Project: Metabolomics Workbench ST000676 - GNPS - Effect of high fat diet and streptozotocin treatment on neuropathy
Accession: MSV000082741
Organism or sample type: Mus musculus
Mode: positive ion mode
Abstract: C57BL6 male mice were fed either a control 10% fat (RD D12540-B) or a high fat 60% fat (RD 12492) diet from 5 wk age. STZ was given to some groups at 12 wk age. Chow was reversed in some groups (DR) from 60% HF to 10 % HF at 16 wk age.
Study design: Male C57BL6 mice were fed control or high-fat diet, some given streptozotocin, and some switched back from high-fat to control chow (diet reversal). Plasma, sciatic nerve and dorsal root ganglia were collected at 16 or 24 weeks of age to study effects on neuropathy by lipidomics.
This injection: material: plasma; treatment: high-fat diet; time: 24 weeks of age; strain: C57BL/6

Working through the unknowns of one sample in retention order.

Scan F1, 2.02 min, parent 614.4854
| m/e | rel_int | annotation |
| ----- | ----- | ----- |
| 89.0601 | 3 | C4H9O2+ |
| 133.0856 | 8 | C6H13O3+ |
| 177.1121 | 5 | C8H17O4+ |
| 221.1388 | 2 | C10H21O5+ |
| 415.2560 | 32 | C18H39O10+ |
| 451.2203 | 2 |  |
| 473.2662 | 3 |  |
| 532.3398 | 10 |  |
| 597.4561 | 7 | C31H65O10+ |
| 614.4877 | 100 | precursor |
ID: C31H68NO10+; most likely C31H64O10 as [M+NH4]+. No structure assigned.
Possible structures for C31H64O10 [M+NH4]+ (probability): CCCCCCCCCCCCCOCCOCCOCCOCCOCCOCCOCCOCCOCCO (17%) | CC(C)CCCCCCCCCCOCCOCCOCCOCCOCCOCCOCCOCCOCCO (7%) | CCCCCCCCCCCC(C)OCCOCCOCCOCCOCCOCCOCCOCCOCCO (in silico) (6%) | something else (70%)

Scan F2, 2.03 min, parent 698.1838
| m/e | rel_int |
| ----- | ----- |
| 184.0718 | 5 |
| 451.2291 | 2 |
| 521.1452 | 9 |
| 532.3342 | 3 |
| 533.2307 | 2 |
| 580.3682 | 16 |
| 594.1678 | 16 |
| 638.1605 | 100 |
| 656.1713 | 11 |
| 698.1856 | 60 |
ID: Mass differences fit C2H2O to 656.1713, C2H4O2 to 638.1605.

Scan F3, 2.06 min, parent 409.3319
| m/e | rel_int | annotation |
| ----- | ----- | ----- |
| 151.0751 | 10 | C9H11O2+ |
| 165.0907 | 10 | C10H13O2+ |
| 177.0910 | 9 | C11H13O2+ |
| 191.1067 | 8 | C12H15O2+ |
| 265.1810 | 6 | C16H25O3+ |
| 279.1958 | 6 | C17H27O3+ |
| 293.2120 | 6 | C18H29O3+ |
| 307.2260 | 6 | C19H31O3+ |
| 391.3228 | 5 | C25H43O3+ |
| 409.3313 | 100 | precursor |
ID: Ion formula probably C25H45O4+. A better scan would help confirm this.

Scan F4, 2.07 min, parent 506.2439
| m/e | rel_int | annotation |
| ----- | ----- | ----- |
| 147.0204 | 9 | C5H8O3P+ |
| 175.0154 | 2 |  |
| 241.0638 | 2 |  |
| 279.1158 | 2 |  |
| 321.0298 | 36 | C11H15O7P2+ |
| 335.1783 | 4 | C19H28O3P+ |
| 377.0932 | 100 | C15H23O7P2+ |
| 433.1568 | 75 | C19H31O7P2+ |
| 489.2195 | 96 | C23H39O7P2+ |
| 506.2460 | 30 | precursor |
ID: C23H42NO7P2+; most likely C23H38O7P2 as [M+NH4]+. No structure assigned.
Possible structures for C23H38O7P2 [M+NH4]+ (probability): CC(C)(C)c1cc(C(C)(C)C)c(OP2OCC3(CO2)COP(=O)(O)OC3)c(C(C)(C)C)c1 (in silico) (18%) | something else (82%)

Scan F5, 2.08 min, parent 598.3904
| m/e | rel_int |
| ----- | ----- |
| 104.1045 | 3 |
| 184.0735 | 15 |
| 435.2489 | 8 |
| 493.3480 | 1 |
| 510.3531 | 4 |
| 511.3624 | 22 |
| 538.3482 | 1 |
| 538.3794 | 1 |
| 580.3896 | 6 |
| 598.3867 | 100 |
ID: Ion formula probably C32H57NO7P+.

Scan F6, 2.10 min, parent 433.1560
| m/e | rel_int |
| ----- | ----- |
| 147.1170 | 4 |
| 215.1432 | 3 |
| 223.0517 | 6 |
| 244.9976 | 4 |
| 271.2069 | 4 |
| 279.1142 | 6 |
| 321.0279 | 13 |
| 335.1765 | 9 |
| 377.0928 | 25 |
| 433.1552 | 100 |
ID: Mass differences fit C4H8 to 377.0928, H3PO4 to 335.1765. Low-mass fragments fit 147.1170 C11H15+.

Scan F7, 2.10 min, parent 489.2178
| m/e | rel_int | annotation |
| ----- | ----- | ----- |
| 117.0088 | 1 |  |
| 129.0105 | 1 |  |
| 147.0193 | 14 | C5H8O3P+ |
| 165.0301 | 1 |  |
| 175.0154 | 4 |  |
| 241.0620 | 3 |  |
| 321.0290 | 42 | C11H15O7P2+ |
| 377.0927 | 100 | C15H23O7P2+ |
| 433.1563 | 61 | C19H31O7P2+ |
| 489.2174 | 72 | precursor |
ID: Ion formula probably C23H39O7P2+. Another ion of the same compound would help confirm this.

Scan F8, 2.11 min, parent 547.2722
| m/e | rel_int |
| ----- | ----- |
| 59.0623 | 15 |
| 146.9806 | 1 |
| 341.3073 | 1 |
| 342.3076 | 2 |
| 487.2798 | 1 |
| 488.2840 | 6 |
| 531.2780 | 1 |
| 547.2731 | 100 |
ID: Ion formula probably C25H45N2O7P2+. Another ion of the same compound would help confirm this.

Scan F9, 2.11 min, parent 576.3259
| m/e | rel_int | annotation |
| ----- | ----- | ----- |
| 88.1125 | 22 | C5H14N+ |
| 119.0854 | 9 | C9H11+ |
| 133.0642 | 2 | C9H9O+ |
| 263.1282 | 4 | C15H19O4+ |
| 307.1195 | 1 | C16H19O6+ |
| 397.2008 | 5 | C17H34O8P+ |
| 411.1808 | 2 | C17H32O9P+ |
| 433.1602 | 1 |  |
| 531.2759 | 26 | C26H44O9P+ |
| 576.3262 | 100 | precursor |
ID: Ion formula probably C28H51NO9P+. Another ion of the same compound would help confirm this.

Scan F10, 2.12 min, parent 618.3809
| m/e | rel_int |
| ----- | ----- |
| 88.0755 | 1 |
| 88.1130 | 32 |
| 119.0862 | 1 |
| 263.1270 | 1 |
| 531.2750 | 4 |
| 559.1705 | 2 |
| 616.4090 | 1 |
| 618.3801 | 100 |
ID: Low-mass fragments fit 88.1130 C5H14N+. Ranked ion formulas (unconfirmed): C38H52NO6+ (81% of fragment height).

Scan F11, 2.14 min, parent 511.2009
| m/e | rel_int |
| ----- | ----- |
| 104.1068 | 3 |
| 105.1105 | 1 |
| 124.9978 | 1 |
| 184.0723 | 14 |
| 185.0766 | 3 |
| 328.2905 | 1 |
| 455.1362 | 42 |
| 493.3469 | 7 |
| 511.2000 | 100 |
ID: Mass differences fit C4H8 to 455.1362. Low-mass fragments fit 104.1068 C5H14NO+.

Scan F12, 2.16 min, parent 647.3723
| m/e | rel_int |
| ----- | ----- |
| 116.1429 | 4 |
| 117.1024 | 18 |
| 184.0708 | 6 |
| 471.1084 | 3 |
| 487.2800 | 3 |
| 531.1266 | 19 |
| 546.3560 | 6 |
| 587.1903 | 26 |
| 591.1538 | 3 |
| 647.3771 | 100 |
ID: Low-mass fragments fit 117.1024 C5H13N2O+, 116.1429 C7H18N+.

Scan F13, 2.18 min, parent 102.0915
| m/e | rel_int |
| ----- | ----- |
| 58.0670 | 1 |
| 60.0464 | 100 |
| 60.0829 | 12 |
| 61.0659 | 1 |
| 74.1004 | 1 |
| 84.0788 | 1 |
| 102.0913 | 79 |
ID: Ion formula probably C5H12NO+.

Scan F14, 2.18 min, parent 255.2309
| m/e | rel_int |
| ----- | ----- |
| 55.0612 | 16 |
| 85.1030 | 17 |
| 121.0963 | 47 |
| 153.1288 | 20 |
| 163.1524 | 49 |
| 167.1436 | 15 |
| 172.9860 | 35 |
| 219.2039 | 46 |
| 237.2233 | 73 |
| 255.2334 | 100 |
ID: C16H31O2+; most likely C16H30O2 as [M+H]+. No structure assigned.

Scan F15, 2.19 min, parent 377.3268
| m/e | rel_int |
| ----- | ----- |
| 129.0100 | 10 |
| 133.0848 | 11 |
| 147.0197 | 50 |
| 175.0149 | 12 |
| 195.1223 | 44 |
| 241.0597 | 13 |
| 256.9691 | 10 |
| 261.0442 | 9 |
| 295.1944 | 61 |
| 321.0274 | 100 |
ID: Ion formula probably C21H45O5+.

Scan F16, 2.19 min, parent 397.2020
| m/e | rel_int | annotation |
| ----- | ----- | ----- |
| 119.0855 | 49 | C9H11+ |
| 133.0661 | 5 | C9H9O+ |
| 197.1258 | 4 |  |
| 263.1281 | 16 | C15H19O4+ |
| 295.1931 | 6 |  |
| 296.1969 | 27 |  |
| 356.2202 | 4 |  |
| 380.2909 | 4 |  |
| 380.3315 | 6 |  |
| 397.2025 | 100 | precursor |
ID: Ion formula probably C24H29O5+.
Possible structures for C24H30O6 [M+H-H2O]+ (probability): Dimethyldibenzylidene sorbitol, Cc1ccc(C2OC3COC(c4ccc(C)c(C)c4)OC3C(C(O)CO)O2)cc1C (17%) | something else (83%)

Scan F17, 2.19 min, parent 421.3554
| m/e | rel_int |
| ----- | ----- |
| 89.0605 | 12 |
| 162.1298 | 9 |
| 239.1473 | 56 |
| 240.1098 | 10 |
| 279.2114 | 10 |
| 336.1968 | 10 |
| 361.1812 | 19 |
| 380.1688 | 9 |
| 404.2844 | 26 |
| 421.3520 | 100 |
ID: Ion formula probably C23H49O6+. A better scan would help confirm this.

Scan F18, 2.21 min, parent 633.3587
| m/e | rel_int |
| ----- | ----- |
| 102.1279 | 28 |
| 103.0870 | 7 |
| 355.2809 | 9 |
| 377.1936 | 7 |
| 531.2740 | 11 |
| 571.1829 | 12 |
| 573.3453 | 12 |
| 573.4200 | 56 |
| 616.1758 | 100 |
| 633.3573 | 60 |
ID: Low-mass fragments fit 103.0870 C4H11N2O+, 102.1279 C6H16N+.

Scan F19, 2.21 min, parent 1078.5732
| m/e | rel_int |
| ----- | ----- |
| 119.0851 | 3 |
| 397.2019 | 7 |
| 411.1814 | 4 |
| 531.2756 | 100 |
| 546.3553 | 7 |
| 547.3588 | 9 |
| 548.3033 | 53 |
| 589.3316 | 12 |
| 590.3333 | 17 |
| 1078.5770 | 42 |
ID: Ion formula probably C66H80NO12+. Another ion of the same compound would help confirm this. Some main peaks are unassigned, so the spectrum may be mixed.

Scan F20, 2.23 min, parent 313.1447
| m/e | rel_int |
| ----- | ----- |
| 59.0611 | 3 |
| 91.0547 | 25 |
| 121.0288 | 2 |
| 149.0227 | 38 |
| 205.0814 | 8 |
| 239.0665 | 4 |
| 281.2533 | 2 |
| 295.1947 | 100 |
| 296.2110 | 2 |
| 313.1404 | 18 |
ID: Ion formula C19H21O4+; adduct and structure open. A better scan would help confirm this. Some main peaks are unassigned, so the spectrum may be mixed.

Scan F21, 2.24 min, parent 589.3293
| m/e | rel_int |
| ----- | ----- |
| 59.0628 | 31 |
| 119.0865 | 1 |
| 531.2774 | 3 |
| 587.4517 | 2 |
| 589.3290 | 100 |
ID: Ion formula probably C35H45N2O6+. Another ion of the same compound would help confirm this.

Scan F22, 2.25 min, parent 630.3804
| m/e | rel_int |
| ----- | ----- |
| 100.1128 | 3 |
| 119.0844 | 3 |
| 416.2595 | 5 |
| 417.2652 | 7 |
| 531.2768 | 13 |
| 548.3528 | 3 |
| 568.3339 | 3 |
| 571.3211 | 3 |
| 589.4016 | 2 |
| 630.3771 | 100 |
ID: Low-mass fragments fit 100.1128 C6H14N+.

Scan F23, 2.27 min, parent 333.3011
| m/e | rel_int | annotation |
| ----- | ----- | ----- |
| 58.0648 | 10 |  |
| 89.0597 | 13 |  |
| 92.0592 | 10 |  |
| 133.0867 | 12 |  |
| 151.0965 | 100 | C6H15O4+ |
| 185.1179 | 14 |  |
| 232.0907 | 10 |  |
| 241.2795 | 26 |  |
| 284.2392 | 23 |  |
| 333.3037 | 18 | precursor |
ID: C19H41O4+; most likely C19H40O4 as [M+H]+. No structure assigned. A better scan would help confirm this.
Possible structures for C19H40O4 [M+H]+ (probability): 2-[2-(2-tridecoxyethoxy)ethoxy]ethanol, CCCCCCCCCCCCCOCCOCCOCCO (43%) | 2-[2-[2-(11-methyldodecoxy)ethoxy]ethoxy]ethanol, CC(C)CCCCCCCCCCOCCOCCOCCO (3%) | 2-[2-(2-tridecan-2-yloxyethoxy)ethoxy]ethanol, CCCCCCCCCCCC(C)OCCOCCOCCO (3%) | something else (51%)

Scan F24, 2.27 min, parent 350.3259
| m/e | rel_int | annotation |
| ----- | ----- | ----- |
| 89.0602 | 22 |  |
| 107.0703 | 1 |  |
| 133.0850 | 8 |  |
| 151.0958 | 100 | C6H15O4+ |
| 333.3007 | 41 | C19H41O4+ |
| 350.3256 | 45 | precursor |
ID: Likely 2-[2-(2-tridecoxyethoxy)ethoxy]ethanol, CCCCCCCCCCCCCOCCOCCOCCO or a close isomer (C19H40O4, [M+NH4]+). Class: Organooxygen compounds.
Possible structures for C19H40O4 [M+NH4]+ (probability): 2-[2-(2-tridecoxyethoxy)ethoxy]ethanol, CCCCCCCCCCCCCOCCOCCOCCO (71%) | something else (29%)

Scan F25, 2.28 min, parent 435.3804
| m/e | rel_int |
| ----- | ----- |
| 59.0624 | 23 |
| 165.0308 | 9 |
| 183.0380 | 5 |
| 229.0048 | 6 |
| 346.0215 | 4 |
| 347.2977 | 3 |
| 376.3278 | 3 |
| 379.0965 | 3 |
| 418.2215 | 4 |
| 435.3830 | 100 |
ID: Ion formula probably C23H51N2O5+. Another ion of the same compound would help confirm this.

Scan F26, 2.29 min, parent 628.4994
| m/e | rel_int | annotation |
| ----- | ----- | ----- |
| 89.0600 | 3 | C4H9O2+ |
| 133.0855 | 7 | C6H13O3+ |
| 177.1116 | 5 | C8H17O4+ |
| 371.2253 | 1 | C16H35O9+ |
| 415.2565 | 30 | C18H39O10+ |
| 465.2383 | 2 |  |
| 487.2812 | 6 |  |
| 546.3553 | 15 |  |
| 611.4786 | 4 | C32H67O10+ |
| 628.5027 | 100 |  |
ID: C32H70NO10+; most likely C32H66O10 as [M+NH4]+. No structure assigned.
Possible structures for C32H66O10 [M+NH4]+ (probability): CCCCCCCCCCCCCCOCCOCCOCCOCCOCCOCCOCCOCCOCCO (44%) | CCCCCCCCCCCCC(C)OCCOCCOCCOCCOCCOCCOCCOCCOCCO (in silico) (3%) | something else (53%)

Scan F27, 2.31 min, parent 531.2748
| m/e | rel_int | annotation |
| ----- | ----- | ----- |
| 119.0851 | 35 | C9H11+ |
| 133.0642 | 7 | C9H9O+ |
| 263.1294 | 5 | C15H19O4+ |
| 342.3089 | 5 |  |
| 397.2034 | 7 | C24H29O5+ |
| 411.1827 | 5 | C24H27O6+ |
| 428.2883 | 4 |  |
| 471.3105 | 8 |  |
| 472.3116 | 45 |  |
| 531.2761 | 100 | precursor |
ID: Ion formula probably C33H39O6+. Another ion of the same compound would help confirm this.

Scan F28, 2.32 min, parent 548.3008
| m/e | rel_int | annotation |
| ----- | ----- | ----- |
| 104.1071 | 8 |  |
| 119.0858 | 20 | C9H11+ |
| 133.0645 | 4 | C9H9O+ |
| 263.1295 | 7 | C15H19O4+ |
| 343.3114 | 6 |  |
| 397.2031 | 7 | C24H29O5+ |
| 411.1840 | 5 | C24H27O6+ |
| 488.2871 | 25 |  |
| 489.2897 | 100 |  |
| 531.2770 | 71 | C33H39O6+ |
ID: Ion formula probably C33H42NO6+. A better scan would help confirm this.

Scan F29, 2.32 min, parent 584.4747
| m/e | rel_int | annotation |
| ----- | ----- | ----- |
| 89.0602 | 3 | C4H9O2+ |
| 133.0858 | 8 | C6H13O3+ |
| 177.1116 | 5 | C8H17O4+ |
| 184.0727 | 3 |  |
| 371.2296 | 37 | C16H35O9+ |
| 508.3697 | 2 |  |
| 525.3738 | 7 |  |
| 526.3803 | 39 |  |
| 567.4509 | 5 | C30H63O9+ |
| 584.4762 | 100 | precursor |
ID: Ion formula C30H66NO9+; adduct and structure open.

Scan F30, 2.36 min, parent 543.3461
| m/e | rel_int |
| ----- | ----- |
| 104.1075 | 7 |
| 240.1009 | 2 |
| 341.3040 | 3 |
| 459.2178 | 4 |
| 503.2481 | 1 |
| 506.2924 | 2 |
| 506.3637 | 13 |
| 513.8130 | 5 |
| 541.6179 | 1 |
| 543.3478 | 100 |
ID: Ion formula probably C27H53NaO7P+. Another ion of the same compound would help confirm this.
